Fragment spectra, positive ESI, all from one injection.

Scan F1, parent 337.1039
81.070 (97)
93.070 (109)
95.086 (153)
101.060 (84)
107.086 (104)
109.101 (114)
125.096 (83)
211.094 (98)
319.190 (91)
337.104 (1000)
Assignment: Ion formula probably C15H22KO6+. A better scan would help confirm this. Estimated probability 0.84. Retention 3.2 min.

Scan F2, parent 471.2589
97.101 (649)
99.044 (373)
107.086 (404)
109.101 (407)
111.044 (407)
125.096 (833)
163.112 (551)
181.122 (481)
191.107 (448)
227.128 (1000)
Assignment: Ion formula probably C24H39O9+. Estimated probability 0.88. Retention 3.2 min.

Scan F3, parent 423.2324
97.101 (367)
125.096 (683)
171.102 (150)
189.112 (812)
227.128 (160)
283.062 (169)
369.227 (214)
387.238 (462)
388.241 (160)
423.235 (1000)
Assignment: By mass alone: 97.101 C7H13+. Formula: undetermined. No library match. Retention 3.2 min.

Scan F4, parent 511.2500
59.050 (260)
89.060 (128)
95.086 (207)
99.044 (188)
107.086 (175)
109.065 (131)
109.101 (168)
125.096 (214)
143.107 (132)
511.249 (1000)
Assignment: C24H40NaO10+; most likely C24H40O10 as [M+Na]+. No structure assigned. Estimated probability 0.75. Retention 3.2 min.

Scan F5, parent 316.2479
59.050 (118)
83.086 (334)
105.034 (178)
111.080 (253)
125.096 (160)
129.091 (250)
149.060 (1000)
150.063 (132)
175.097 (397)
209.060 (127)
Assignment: Ion formula probably C17H34NO4+. A better scan would help confirm this. Estimated probability 0.80. Retention 3.2 min.

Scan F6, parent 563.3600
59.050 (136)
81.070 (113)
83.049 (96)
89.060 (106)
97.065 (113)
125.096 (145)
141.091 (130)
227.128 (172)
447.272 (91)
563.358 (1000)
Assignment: By mass alone: 97.065 C6H9O+, 81.070 C6H9+, 59.050 C3H7O+. Candidate ion formulas, none certain: C32H51O8+ (score 0.38, explains 100%). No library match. Retention 3.2 min.

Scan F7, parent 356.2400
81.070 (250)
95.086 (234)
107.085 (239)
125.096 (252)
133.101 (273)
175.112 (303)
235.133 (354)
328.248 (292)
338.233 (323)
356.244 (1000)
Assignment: Ion formula probably C19H34NO5+. Estimated probability 0.62. Retention 3.2 min.

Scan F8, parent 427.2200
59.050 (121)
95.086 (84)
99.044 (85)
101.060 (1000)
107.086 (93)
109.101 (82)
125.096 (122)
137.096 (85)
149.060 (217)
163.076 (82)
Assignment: By mass alone: 107.086 C8H11+, 95.086 C7H11+, 59.050 C3H7O+. Candidate ion formulas, none certain: C18H35O11+ (score 0.17, explains 96%). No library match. Retention 3.2 min.

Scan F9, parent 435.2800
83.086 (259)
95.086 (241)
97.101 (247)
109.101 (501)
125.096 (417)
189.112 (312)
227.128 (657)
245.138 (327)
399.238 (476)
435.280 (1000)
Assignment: By mass alone: 109.101 C8H13+, 97.101 C7H13+, 83.086 C6H11+. Formula: undetermined. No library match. Retention 3.2 min.

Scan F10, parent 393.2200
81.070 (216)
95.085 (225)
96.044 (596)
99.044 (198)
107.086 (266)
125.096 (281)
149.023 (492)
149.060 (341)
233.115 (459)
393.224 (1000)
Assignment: By mass alone: 125.096 C8H13O+, 107.086 C8H11+, 95.085 C7H11+. Formula: undetermined. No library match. Retention 3.2 min.

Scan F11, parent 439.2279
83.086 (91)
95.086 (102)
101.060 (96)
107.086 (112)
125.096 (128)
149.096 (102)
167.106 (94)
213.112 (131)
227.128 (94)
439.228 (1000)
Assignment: C21H36NaO8+; most likely C21H36O8 as [M+Na]+. No structure assigned. A better scan would help confirm this. Estimated probability 0.72. Retention 3.2 min.

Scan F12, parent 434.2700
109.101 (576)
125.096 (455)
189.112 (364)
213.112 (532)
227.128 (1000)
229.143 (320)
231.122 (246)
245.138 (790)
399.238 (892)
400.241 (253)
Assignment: By mass alone: 109.101 C8H13+. Formula: undetermined. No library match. Retention 3.2 min.

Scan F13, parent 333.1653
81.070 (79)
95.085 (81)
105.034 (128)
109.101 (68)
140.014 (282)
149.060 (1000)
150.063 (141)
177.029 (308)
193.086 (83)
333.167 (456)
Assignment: Ion formula probably C17H26NaO5+. This ion alone may not settle the call. Estimated probability 0.60. Retention 3.2 min.

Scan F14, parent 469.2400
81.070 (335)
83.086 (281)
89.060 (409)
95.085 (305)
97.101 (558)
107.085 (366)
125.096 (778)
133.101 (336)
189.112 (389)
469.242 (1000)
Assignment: Ion formula probably C22H38NaO9+. Estimated probability 0.65. Retention 3.2 min.

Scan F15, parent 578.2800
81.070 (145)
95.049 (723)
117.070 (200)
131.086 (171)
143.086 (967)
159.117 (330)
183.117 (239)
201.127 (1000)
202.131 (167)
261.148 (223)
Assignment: C26H44NO13+; most likely C26H40O13 as [M+NH4]+. No structure assigned. Estimated probability 0.88. Retention 3.2 min.

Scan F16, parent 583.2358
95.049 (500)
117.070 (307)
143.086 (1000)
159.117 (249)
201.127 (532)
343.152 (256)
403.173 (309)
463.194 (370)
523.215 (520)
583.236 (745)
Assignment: Precursor loses C2H4O2 to 523.215, C6H12O6 to 403.173. Ion formula probably C26H40NaO13+. Estimated probability 0.74. Retention 3.2 min.

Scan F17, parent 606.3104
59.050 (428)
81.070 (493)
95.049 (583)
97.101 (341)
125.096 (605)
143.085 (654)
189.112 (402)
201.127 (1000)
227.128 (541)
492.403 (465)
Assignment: By mass alone: 143.085 C11H11+, 81.070 C6H9+, 59.050 C3H7O+. Candidate ion formulas, none certain: C28H48NO13+ (score 0.40, explains 95%); C32H48NO8S+ (score 0.13, explains 95%). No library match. Retention 3.2 min.

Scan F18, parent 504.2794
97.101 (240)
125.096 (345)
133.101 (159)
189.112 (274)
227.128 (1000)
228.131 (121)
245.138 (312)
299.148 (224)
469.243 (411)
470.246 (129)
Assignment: Precursor loses H2O + NH3 to 469.243. C24H42NO10+; most likely C24H38O10 as [M+NH4]+. No structure assigned. A better scan would help confirm this. Estimated probability 0.84. Retention 3.2 min.

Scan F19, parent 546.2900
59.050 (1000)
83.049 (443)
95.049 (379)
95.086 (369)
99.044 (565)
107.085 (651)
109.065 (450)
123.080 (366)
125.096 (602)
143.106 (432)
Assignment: Ion formula probably C24H45NNaO11+. This ion alone may not settle the call. Estimated probability 0.64. Retention 3.2 min.

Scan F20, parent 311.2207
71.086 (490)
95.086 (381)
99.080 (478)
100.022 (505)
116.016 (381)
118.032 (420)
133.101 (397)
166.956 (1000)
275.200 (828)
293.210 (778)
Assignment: Precursor loses H2O to 293.210, 2 H2O to 275.200. Ion formula probably C18H31O4+. Estimated probability 0.59. Retention 3.2 min.

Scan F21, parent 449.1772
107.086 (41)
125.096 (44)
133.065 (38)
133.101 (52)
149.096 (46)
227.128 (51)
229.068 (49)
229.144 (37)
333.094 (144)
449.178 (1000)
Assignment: Ion formula probably C21H30NaO9+. This ion alone may not settle the call. Estimated probability 0.71. Retention 3.2 min.

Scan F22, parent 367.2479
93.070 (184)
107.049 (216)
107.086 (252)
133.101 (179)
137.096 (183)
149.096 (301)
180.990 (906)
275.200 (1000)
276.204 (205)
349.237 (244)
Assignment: Precursor loses H2O to 349.237. A weak lead: MG 18:4;O, C21H34O5, [M+H]+. Estimated probability 0.68. Retention 3.2 min.

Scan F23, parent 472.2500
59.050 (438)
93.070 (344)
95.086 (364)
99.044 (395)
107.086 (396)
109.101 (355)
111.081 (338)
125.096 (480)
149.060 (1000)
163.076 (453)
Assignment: Ion formula probably C21H39NNaO9+. This ion alone may not settle the call. Estimated probability 0.78. Retention 3.3 min.

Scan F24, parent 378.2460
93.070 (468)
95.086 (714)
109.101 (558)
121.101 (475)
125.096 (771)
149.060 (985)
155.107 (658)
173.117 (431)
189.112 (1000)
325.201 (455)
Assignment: By mass alone: 121.101 C9H13+, 109.101 C8H13+, 95.086 C7H11+. Formula: undetermined. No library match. Retention 3.3 min.

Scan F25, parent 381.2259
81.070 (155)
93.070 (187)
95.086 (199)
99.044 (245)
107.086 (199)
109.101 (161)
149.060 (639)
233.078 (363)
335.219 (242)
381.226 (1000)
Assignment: Precursor loses CH2O2 to 335.219. A weak lead: MG 18:5;O2, C21H32O6, [M+H]+. A better scan would help confirm this. Estimated probability 0.72. Retention 3.3 min.

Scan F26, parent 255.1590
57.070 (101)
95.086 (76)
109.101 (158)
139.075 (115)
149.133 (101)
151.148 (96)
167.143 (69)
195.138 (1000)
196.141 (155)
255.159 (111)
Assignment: Precursor loses C2H4O2 to 195.138, C6H10O4 to 109.101. C14H23O4+; most likely C14H22O4 as [M+H]+. No structure assigned. Estimated probability 0.89. Retention 3.3 min.

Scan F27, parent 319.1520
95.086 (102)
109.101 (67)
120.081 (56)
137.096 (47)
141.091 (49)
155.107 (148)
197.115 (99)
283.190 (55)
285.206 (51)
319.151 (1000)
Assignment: By mass alone: 120.081 C8H10N+, 109.101 C8H13+, 95.086 C7H11+. Possible markers: 120.081 (phenylalanine immonium). Formula: undetermined. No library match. Retention 3.3 min.

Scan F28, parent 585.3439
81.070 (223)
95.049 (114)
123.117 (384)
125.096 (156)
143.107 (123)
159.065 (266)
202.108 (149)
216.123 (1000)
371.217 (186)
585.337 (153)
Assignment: Ion formula probably C34H49O8+. This ion alone may not settle the call. Estimated probability 0.51. Retention 3.3 min.

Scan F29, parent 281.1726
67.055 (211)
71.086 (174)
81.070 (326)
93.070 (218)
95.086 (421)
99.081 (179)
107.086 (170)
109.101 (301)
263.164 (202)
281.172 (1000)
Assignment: C14H26NaO4+; most likely C14H26O4 as [M+Na]+. No structure assigned. Estimated probability 0.75. Retention 3.3 min.
Possible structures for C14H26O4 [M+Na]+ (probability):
- Tetradecanedioic acid, O=C(O)CCCCCCCCCCCCC(=O)O: 0.17
- other: 0.83

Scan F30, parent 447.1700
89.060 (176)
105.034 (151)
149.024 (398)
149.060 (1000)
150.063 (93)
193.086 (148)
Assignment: By mass alone: 89.060 C4H9O2+. Possible markers: 89.060 (polyethylene glycol unit). Candidate ion formulas, none certain: C21H27N4O5S+ (score 0.24, explains 100%). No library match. Retention 3.3 min.

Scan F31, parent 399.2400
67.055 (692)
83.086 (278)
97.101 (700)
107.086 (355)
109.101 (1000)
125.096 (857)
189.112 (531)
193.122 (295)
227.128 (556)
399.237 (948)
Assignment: C21H35O7+; most likely C21H34O7 as [M+H]+. No structure assigned. Estimated probability 0.87. Retention 3.3 min.

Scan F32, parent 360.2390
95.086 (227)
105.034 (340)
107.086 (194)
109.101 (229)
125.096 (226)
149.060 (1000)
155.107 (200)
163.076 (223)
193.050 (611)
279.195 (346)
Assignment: C18H34NO6+; most likely C18H30O6 as [M+NH4]+. No structure assigned. Estimated probability 0.80. Retention 3.3 min.

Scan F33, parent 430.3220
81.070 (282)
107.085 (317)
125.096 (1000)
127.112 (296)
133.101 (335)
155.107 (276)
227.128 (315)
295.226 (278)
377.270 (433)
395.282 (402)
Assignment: By mass alone: 133.101 C10H13+, 107.085 C8H11+, 81.070 C6H9+. Formula: undetermined. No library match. Retention 3.3 min.

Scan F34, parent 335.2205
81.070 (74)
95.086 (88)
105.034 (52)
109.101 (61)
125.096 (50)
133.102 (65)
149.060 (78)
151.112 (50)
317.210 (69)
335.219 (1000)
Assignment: Precursor loses H2O to 317.210. By mass alone: 133.102 C10H13+, 95.086 C7H11+, 81.070 C6H9+. Candidate ion formulas, none certain: C20H31O4+ (score 0.84, explains 82%). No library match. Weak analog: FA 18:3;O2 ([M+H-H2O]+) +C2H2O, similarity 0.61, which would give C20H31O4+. Retention 3.3 min.

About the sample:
Source: Homo sapiens
Acquired on: Q Exactive
This injection: time: day 5; extract: ethanol-water (9:1); material: oral cavity swab; method: C18 reverse phase, positive ESI, Q Exactive
Keywords: SEED, untargeted metabolomics, fecal
MassIVE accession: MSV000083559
